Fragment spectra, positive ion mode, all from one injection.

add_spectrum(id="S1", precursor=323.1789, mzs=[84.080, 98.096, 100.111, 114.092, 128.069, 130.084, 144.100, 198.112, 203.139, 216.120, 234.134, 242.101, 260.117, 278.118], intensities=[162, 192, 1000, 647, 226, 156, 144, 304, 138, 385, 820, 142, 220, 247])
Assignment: Low-mass fragments fit 100.111 C6H14N+, 98.096 C6H12N+, 84.080 C5H10N+. Candidate ion formulas, none certain: C13H27N2O7+ (score 0.21, explains 80%). Elutes at 7.0 min.

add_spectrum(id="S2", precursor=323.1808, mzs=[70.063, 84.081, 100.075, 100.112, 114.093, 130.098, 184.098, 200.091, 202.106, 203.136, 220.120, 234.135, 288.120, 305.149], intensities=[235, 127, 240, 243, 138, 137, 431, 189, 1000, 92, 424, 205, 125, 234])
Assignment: Low-mass fragments fit 100.112 C6H14N+, 84.081 C5H10N+, 70.063 C4H8N+. Elutes at 7.1 min.

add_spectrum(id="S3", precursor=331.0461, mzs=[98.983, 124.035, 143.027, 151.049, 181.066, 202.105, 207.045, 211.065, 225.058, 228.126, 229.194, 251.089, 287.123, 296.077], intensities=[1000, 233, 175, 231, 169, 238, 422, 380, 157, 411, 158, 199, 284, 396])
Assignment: Losses from the precursor: SO3 to 251.089. Elutes at 7.1 min.

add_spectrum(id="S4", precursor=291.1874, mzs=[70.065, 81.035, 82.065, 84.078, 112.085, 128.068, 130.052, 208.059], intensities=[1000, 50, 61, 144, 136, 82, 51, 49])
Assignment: Low-mass fragments fit 81.035 C5H5O+, 70.065 C4H8N+. Elutes at 7.2 min.

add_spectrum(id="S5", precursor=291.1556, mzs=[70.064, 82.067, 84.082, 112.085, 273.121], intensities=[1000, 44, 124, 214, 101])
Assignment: Low-mass fragments fit 84.082 C5H10N+, 70.064 C4H8N+. Elutes at 7.2 min.

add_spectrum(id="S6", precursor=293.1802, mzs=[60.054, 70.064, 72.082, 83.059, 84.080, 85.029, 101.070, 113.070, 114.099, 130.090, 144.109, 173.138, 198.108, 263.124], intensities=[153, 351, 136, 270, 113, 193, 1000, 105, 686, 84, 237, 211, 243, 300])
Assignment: Low-mass fragments fit 101.070 C4H9N2O+, 85.029 C4H5O2+, 84.080 C5H10N+, 72.082 C4H10N+, 70.064 C4H8N+. Elutes at 7.3 min.

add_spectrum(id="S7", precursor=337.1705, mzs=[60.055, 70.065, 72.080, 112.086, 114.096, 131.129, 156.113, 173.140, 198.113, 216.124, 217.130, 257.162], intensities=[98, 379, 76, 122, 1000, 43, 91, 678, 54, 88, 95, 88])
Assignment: Best ion formula, uncertain: C12H25N4O7+. Elutes at 7.3 min.
Assigned peaks: m/z 257.162 C11H21N4O3+ loss of CH4O4; m/z 216.124 C10H18NO4+ loss of C2H7N3O3; m/z 198.113 C10H16NO3+ loss of C2H9N3O4; m/z 173.140 C7H17N4O+ loss of C5H8O6; m/z 156.113 C7H14N3O+ loss of C5H11NO6; m/z 131.129 C5H15N4+; m/z 112.086 C5H10N3+; m/z 72.080 C4H10N+; m/z 70.065 C4H8N+

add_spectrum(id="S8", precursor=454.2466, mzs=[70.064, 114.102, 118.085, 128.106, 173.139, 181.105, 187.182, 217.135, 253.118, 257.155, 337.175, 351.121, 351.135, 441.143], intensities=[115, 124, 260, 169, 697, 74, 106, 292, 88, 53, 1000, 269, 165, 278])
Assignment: Low-mass fragments fit 118.085 C5H12NO2+, 70.064 C4H8N+. Candidate ion formulas, none certain: C29H32N3O2+ (score 0.22, explains 77%). Elutes at 7.3 min.

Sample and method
Preparation in this study: UPLC-QTOF-MS of vinegar, positive mode.
Study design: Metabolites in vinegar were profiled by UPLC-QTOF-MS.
Run type: pooled QC
Method: positive mode UPLC-QTOF
Dataset: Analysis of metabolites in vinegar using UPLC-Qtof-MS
